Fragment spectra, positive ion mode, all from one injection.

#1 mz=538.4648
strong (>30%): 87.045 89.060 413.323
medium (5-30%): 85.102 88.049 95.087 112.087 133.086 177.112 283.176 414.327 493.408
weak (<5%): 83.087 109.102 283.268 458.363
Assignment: [M+NH4]+ of C29H60O7; probably CCCCCCCCCCCCCCCCCOCCOCCOCCOCCOCCOCCO or a near isomer. Confidence 0.72. Eluted at 5.9 min.
Assigned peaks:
  85.102 C6H13+
  87.045 C4H7O2+
  283.176 C12H27O7+
Structure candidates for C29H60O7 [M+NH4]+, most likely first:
  72% CCCCCCCCCCCCCCCCCOCCOCCOCCOCCOCCOCCO
  28% something else

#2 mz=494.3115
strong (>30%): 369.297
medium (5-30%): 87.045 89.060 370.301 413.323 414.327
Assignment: Small ions: 89.060 C4H9O2+, 87.045 C4H7O2+. Eluted at 5.9 min.

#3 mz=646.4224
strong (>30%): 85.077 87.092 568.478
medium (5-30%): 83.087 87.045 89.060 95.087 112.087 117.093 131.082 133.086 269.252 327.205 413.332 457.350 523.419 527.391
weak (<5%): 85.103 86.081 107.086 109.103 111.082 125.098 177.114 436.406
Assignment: Small ions: 133.086 C6H13O3+, 131.082 C5H11N2O2+, 112.087 C5H10N3+, 89.060 C4H9O2+, 87.092 C4H11N2+, 85.077 C4H9N2+. Commonly read as 133.086 (polyethylene glycol unit), 89.060 (polyethylene glycol unit), though other structures fit. Eluted at 6.0 min.

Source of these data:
Species named by the depositors: Bike
MS platform: Q Exactive
Preparation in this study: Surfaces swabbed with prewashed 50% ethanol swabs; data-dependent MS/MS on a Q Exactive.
Study design: The design has no defined comparison groups, and sample sites are only known from plate positions.
Setting: bike and helmet surfaces
Extract: 50% ethanol swab
Material: swab of bike, helmet or lock surface
Project: Wide MS Course Human Habitat Group 1
